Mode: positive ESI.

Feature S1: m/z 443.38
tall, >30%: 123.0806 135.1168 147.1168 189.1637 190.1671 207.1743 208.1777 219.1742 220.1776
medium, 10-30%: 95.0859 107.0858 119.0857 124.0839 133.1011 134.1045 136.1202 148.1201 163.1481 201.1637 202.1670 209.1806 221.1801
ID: Fragments with one fitting formula: 163.1481 C12H19+, 147.1168 C11H15+, 135.1168 C10H15+, 133.1011 C10H13+, 123.0806 C8H11O+, 119.0857 C9H11+, 107.0858 C8H11+, 95.0859 C7H11+. It comes off at 472 s.

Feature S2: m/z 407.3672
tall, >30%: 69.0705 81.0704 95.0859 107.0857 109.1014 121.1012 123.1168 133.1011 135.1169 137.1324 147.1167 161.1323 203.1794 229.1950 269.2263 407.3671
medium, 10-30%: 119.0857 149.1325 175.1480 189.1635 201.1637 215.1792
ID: Fragments with one fitting formula: 161.1323 C12H17+, 149.1325 C11H17+, 147.1167 C11H15+, 137.1324 C10H17+, 135.1169 C10H15+, 133.1011 C10H13+, 123.1168 C9H15+, 119.0857 C9H11+, 109.1014 C8H13+, 107.0857 C8H11+, 95.0859 C7H11+, 81.0704 C6H9+, 69.0705 C5H9+. It comes off at 473 s.

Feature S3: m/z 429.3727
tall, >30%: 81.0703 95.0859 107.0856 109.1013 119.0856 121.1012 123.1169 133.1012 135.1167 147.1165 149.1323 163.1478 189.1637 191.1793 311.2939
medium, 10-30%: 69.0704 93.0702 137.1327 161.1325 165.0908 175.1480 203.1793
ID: Fragments with one fitting formula: 161.1325 C12H17+, 149.1323 C11H17+, 137.1327 C10H17+, 135.1167 C10H15+, 133.1012 C10H13+, 123.1169 C9H15+, 119.0856 C9H11+, 109.1013 C8H13+, 107.0856 C8H11+, 95.0859 C7H11+, 93.0702 C7H9+, 81.0703 C6H9+, 69.0704 C5H9+. It comes off at 473 s.

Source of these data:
Source: Euphorbiaceae
MS platform: Q-Exactive Plus
Preparation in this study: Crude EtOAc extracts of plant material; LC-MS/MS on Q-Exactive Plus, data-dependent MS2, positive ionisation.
Extract: ethyl acetate
Material: plant crude extract
Setting: New Caledonia
Method: Q-Exactive Plus, ddMS2, positive mode
Data set: New Caledonian Euphorbiaceae part2
MassIVE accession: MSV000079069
